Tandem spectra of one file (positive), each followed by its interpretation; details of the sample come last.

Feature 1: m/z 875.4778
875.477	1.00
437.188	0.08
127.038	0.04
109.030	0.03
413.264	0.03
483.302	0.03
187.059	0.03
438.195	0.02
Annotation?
Likely formula C45H72O15 ([M+Na]+, ion C45H72NaO15+). Another ion of the same compound would help confirm this. Eluted at 350 s.
Fragment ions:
  875.477: precursor
  187.059: C6H12NaO5+
  109.030: C6H5O2+

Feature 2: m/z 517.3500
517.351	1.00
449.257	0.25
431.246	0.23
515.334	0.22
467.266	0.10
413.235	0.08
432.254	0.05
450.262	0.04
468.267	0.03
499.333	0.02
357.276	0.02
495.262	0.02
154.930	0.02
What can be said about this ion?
Ion formula probably C29H50NaO6+. Eluted at 357 s.

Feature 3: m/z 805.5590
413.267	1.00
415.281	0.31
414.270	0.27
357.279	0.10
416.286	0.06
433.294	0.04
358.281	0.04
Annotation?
Tentatively CC(CCC(=O)O)C1CCC2C3C(O)CC4CC(OC(=O)CCC(C)C5CCC6C7C(O)CC8CC(O)CCC8(C)C7CC(O)C56C)CCC4(C)C3CCC12C or a related isomer (C48H78O8, [M+Na]+). Another ion of the same compound would help confirm this. Eluted at 364 s.
Fragment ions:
  433.294: C24H42NaO5+
  413.267: C24H38NaO4+
  357.279: C24H37O2+

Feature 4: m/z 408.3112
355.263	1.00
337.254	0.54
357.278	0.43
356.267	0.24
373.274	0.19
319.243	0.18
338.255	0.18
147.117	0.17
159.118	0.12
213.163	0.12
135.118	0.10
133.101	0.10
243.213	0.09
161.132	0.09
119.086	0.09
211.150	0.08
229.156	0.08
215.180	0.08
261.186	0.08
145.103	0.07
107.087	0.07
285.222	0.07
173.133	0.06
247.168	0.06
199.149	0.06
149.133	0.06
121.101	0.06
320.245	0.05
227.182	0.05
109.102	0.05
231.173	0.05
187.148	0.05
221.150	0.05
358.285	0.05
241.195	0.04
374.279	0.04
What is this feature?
Tentatively 7alpha-hydroxy-3-oxo-5beta-cholan-24-oate, CC(CCC(=O)O)C1CCC2C3C(O)CC4CC(=O)CCC4(C)C3CCC12C or a related isomer (C24H38O4, [M+NH4]+). Likely class: Steroids and steroid derivatives. Eluted at 364 s.
Ranked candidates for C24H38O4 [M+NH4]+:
  0.41 7alpha-hydroxy-3-oxo-5beta-cholan-24-oate, CC(CCC(=O)O)C1CCC2C3C(O)CC4CC(=O)CCC4(C)C3CCC12C
  0.24 12alpha-hydroxy-3-oxo-5beta-cholan-24-oate, CC(CCC(=O)O)C1CCC2C3CCC4CC(=O)CCC4(C)C3CC(O)C12C
  0.06 3beta-Hydroxy-11-oxo-5beta-cholan-24-oic Acid, CC(CCC(=O)O)C1CCC2C3CCC4CC(O)CCC4(C)C3C(=O)CC12C
  0.05 CC(CCC(=O)O)C1CCC2C3CC(=O)C4CC(O)CCC4(C)C3CCC12C
  0.24 not listed
Fragment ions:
  373.274: C24H37O3+ loss of H2O + NH3
  355.263: C24H35O2+ loss of 2 H2O + NH3
  337.254: C24H33O+ loss of H9NO3
  319.243: C24H31+ loss of H11NO4
  261.186: C17H25O2+ loss of C7H17NO2
  215.180: C16H23+ loss of C8H19NO4
  199.149: C15H19+
  187.148: C14H19+
  173.133: C13H17+
  149.133: C11H17+
  147.117: C11H15+
  135.118: C10H15+
  133.101: C10H13+
  121.101: C9H13+
  119.086: C9H11+
  109.102: C8H13+
  107.087: C8H11+

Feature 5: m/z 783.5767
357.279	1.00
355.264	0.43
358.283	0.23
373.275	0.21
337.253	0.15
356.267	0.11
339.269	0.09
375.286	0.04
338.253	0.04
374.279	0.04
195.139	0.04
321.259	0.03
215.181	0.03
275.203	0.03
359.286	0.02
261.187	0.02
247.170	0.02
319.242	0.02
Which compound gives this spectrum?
Tentatively CC(CCC(=O)O)C1CCC2C3C(O)CC4CC(OC(=O)CCC(C)C5CCC6C7C(O)CC8CC(O)CCC8(C)C7CC(O)C56C)CCC4(C)C3CCC12C or a related isomer (C48H78O8, [M+H]+). Eluted at 365 s.
Ranked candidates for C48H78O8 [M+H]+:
  0.38 CC(CCC(=O)O)C1CCC2C3C(O)CC4CC(OC(=O)CCC(C)C5CCC6C7C(O)CC8CC(O)CCC8(C)C7CC(O)C56C)CCC4(C)C3CCC12C
  0.10 CC(CCC(=O)OC1CCC2(C)C(C1)CC(O)C1C2CC(O)C2(C)C(C(C)CCC(=O)O)CCC12)C1CCC2C3CCC4CC(O)CCC4(C)C3CC(O)C12C
  0.07 CC(CCC(=O)OC1CCC2(C)C(C1)CC(O)C1C2CC(O)C2(C)C(C(C)CCC(=O)O)CCC12)C1CCC2C3C(O)CC4CC(O)CCC4(C)C3CCC12C
  0.45 not listed
Fragment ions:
  373.275: C24H37O3+
  357.279: C24H37O2+
  355.264: C24H35O2+
  339.269: C24H35O+
  337.253: C24H33O+

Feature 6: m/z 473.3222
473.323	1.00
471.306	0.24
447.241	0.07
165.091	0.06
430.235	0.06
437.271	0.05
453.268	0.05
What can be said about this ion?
Ion formula probably C27H46NaO5+. A better scan would help confirm this. Eluted at 367 s.

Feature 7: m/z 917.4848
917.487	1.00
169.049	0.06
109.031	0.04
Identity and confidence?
Ion formula probably C47H74NaO16+. Another ion of the same compound would help confirm this. Eluted at 371 s.
Fragment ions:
  917.487: precursor
  169.049: C8H9O4+

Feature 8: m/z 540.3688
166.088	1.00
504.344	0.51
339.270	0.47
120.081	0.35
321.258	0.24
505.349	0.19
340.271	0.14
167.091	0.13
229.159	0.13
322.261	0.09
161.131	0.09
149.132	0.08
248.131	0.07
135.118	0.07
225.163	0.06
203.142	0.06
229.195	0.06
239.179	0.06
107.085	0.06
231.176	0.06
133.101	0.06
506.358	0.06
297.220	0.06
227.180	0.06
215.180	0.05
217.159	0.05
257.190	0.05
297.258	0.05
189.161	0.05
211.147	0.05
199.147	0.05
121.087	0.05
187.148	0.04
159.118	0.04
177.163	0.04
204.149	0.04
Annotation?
Likely Phe-DCA, CC(CCC(=O)NC(Cc1ccccc1)C(=O)O)C1CCC2C3CCC4CC(O)CCC4(C)C3CC(O)C12C or a close isomer (C33H49NO5, [M+H]+). A better scan would help confirm this. Eluted at 378 s.
Ranked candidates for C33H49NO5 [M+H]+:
  0.33 Phe-DCA, CC(CCC(=O)NC(Cc1ccccc1)C(=O)O)C1CCC2C3CCC4CC(O)CCC4(C)C3CC(O)C12C
  0.08 Phenylalanine conjugated chenodeoxycholic acid, CC(CCC(=O)NC(Cc1ccccc1)C(=O)O)C1CCC2C3C(O)CC4CC(O)CCC4(C)C3CCC12C
  0.59 not listed
Fragment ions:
  321.258: C24H33+
  297.258: C22H33+
  257.190: C18H25O+
  239.179: C18H23+
  231.176: C16H23O+
  229.195: C17H25+
  229.159: C16H21O+
  227.180: C17H23+
  225.163: C17H21+
  217.159: C15H21O+
  215.180: C16H23+
  187.148: C14H19+
  166.088: C9H12NO2+
  159.118: C12H15+
  135.118: C10H15+
  133.101: C10H13+
  120.081: C8H10N+
  107.085: C8H11+

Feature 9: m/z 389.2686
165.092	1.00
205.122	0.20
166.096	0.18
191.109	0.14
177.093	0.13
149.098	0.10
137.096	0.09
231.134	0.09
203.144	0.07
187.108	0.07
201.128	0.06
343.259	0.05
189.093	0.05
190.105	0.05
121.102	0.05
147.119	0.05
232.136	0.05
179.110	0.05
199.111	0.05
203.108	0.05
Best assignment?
Likely formula C24H36O4 ([M+H]+, ion C24H37O4+). A better scan would help confirm this. Eluted at 399 s.
Ranked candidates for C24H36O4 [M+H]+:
  0.13 CC(=CCCC(C)CCCC1(C)CCc2c(C)c(O)c(C)c(C)c2O1)C(=O)O (in silico)
  0.87 not listed
Fragment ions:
  205.122: C13H17O2+ loss of C11H20O2
  203.144: C14H19O+ loss of C10H18O3
  203.108: C13H15O2+ loss of C11H22O2
  201.128: C14H17O+ loss of C10H20O3
  165.092: C10H13O2+
  137.096: C9H13O+
  121.102: C9H13+

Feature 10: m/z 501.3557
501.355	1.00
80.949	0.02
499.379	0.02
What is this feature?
The ion is C29H50NaO5+. Another ion of the same compound would help confirm this. Eluted at 400 s.

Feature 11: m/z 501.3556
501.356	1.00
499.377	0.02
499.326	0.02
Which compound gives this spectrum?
The ion is C29H50NaO5+. Another ion of the same compound would help confirm this. Eluted at 401 s.

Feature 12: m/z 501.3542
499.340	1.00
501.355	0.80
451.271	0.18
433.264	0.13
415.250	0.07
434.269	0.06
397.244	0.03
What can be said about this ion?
Ion formula probably C29H50NaO5+. Another ion of the same compound would help confirm this. Eluted at 414 s.

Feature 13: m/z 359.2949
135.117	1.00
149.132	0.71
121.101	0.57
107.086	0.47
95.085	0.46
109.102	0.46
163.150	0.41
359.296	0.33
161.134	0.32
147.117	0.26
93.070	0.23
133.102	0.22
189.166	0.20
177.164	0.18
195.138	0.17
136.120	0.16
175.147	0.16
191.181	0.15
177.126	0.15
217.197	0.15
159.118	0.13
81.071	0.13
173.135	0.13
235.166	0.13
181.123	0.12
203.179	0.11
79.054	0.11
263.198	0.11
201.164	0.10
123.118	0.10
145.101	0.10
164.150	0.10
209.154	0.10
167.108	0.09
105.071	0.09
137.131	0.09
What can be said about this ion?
Tentatively Lithocholic acid, CC(CCC(=O)O)C1CCC2C3CCC4CC(O)CCC4(C)C3CCC12C (C24H40O3, [M+H-H2O]+). Likely class: Steroids and steroid derivatives. Eluted at 417 s.
Ranked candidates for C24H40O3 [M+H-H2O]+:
  0.60 Lithocholic acid, CC(CCC(=O)O)C1CCC2C3CCC4CC(O)CCC4(C)C3CCC12C
  0.04 CC(CCC(=O)O)C1CCC2C3CCC4CCCC(O)C4(C)C3CCC12C
  0.03 7alpha-Hydroxy-5beta-cholan-24-oic Acid, CC(CCC(=O)O)C1CCC2C3C(O)CC4CCCCC4(C)C3CCC12C
  0.33 not listed
Fragment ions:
  359.296: precursor
  209.154: C13H21O2+ loss of C11H18
  203.179: C15H23+ loss of C9H16O2
  201.164: C15H21+ loss of C9H18O2
  195.138: C12H19O2+ loss of C12H20
  181.123: C11H17O2+ loss of C13H22
  177.164: C13H21+ loss of C11H18O2
  167.108: C10H15O2+ loss of C14H24
  161.134: C12H17+ loss of C12H22O2
  159.118: C12H15+
  149.132: C11H17+
  147.117: C11H15+
  145.101: C11H13+
  135.117: C10H15+
  133.102: C10H13+
  121.101: C9H13+
  109.102: C8H13+
  107.086: C8H11+
  105.071: C8H9+
  95.085: C7H11+
  93.070: C7H9+
  79.054: C6H7+

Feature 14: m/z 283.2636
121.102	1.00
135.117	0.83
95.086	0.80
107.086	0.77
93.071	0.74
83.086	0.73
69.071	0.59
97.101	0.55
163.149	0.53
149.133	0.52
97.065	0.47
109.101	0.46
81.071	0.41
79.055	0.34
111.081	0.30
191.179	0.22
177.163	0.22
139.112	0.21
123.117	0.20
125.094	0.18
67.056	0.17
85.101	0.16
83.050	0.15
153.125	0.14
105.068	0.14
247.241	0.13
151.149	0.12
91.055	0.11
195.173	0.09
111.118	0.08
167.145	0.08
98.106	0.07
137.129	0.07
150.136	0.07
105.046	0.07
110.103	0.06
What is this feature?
Likely formula C18H34O2 ([M+H]+, ion C18H35O2+). Eluted at 429 s.
Fragment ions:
  151.149: C11H19+ loss of C7H16O2
  149.133: C11H17+ loss of C7H18O2
  139.112: C9H15O+ loss of C9H20O
  135.117: C10H15+ loss of C8H20O2
  123.117: C9H15+ loss of C9H20O2
  121.102: C9H13+ loss of C9H22O2
  111.081: C7H11O+ loss of C11H24O
  109.101: C8H13+ loss of C10H22O2
  107.086: C8H11+ loss of C10H24O2
  97.101: C7H13+ loss of C11H22O2
  97.065: C6H9O+ loss of C12H26O
  95.086: C7H11+ loss of C11H24O2
  93.071: C7H9+ loss of C11H26O2
  91.055: C7H7+ loss of C11H28O2
  85.101: C6H13+ loss of C12H22O2
  83.086: C6H11+
  83.050: C5H7O+
  81.071: C6H9+
  79.055: C6H7+
  69.071: C5H9+

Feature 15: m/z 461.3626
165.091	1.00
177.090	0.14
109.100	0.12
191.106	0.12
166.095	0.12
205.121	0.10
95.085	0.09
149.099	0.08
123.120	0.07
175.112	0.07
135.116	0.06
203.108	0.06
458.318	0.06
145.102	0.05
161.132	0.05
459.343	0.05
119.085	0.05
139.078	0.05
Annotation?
Tentatively 13'-carboxy-alpha-tocopherol, Cc1c(C)c2c(c(C)c1O)CCC(C)(CCCC(C)CCCC(C)CCCC(C)C(=O)O)O2 or a related isomer (C29H48O4, [M+H]+). Likely class: Prenol lipids. A better scan would help confirm this. Eluted at 439 s.
Ranked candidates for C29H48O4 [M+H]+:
  0.33 13'-carboxy-alpha-tocopherol, Cc1c(C)c2c(c(C)c1O)CCC(C)(CCCC(C)CCCC(C)CCCC(C)C(=O)O)O2
  0.03 CCCC(Oc1c(C)c(C)c2c(c1C)CCC(C)(CCCC(C)CCCC(C)C)O2)C(=O)O
  0.03 Cc1c(C)c2c(c(C)c1O)CCC(C)(CCCC(C)CCCC(CCCC(C)C)C(=O)O)O2 (in silico)
  0.61 not listed
Fragment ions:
  175.112: C12H15O+
  165.091: C10H13O2+
  145.102: C11H13+
  119.085: C9H11+
  95.085: C7H11+

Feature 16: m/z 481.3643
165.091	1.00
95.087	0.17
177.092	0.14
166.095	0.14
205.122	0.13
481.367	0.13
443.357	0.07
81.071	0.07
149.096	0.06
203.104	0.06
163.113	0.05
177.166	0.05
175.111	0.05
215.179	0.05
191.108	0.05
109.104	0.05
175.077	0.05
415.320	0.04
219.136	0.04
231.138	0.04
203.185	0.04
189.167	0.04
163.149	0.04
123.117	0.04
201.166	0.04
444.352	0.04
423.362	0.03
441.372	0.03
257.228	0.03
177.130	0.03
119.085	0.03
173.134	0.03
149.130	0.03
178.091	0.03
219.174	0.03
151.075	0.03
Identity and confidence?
Ion formula probably C30H50NaO3+. A better scan would help confirm this. Eluted at 440 s.
Fragment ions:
  481.367: precursor
  415.320: C25H44NaO3+ loss of C5H6
  231.138: C15H19O2+
  219.136: C12H20NaO2+
  215.179: C16H23+
  205.122: C13H17O2+
  203.104: C11H16NaO2+
  191.108: C12H15O2+
  177.092: C11H13O2+
  165.091: C10H13O2+
  163.149: C12H19+
  163.113: C11H15O+
  149.096: C10H13O+
  123.117: C9H15+
  95.087: C7H11+

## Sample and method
Source: Acinonyx jubatus
Acquired on: maXis
Health: healthy
Material: feces
Time: day 6 of diet change
Data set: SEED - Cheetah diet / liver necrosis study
